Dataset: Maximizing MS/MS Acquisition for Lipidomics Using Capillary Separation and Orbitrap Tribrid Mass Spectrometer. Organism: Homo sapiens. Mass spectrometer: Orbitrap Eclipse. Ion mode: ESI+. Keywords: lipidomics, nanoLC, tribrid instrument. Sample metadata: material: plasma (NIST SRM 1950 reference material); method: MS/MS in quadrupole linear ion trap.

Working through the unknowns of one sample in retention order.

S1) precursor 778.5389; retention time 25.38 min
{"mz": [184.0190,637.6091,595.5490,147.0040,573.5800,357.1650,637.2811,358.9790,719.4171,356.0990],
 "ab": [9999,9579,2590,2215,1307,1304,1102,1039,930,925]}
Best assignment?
The ion is C44H77NO8P+. A better scan would help confirm this. Much of the strong signal is not assigned to this ion.

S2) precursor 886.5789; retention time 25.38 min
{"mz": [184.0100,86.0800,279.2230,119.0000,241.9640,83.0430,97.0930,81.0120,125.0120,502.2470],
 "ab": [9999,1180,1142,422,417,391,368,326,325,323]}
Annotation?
Best ion formula, uncertain: C47H85NO12P+. This ion alone may not settle the call.

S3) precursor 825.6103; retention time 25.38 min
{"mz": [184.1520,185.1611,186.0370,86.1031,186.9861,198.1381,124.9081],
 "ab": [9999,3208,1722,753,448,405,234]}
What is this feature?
Best ion formula, uncertain: C46H86N2O8P+. This ion alone may not settle the call. Much of the strong signal is not assigned to this ion.
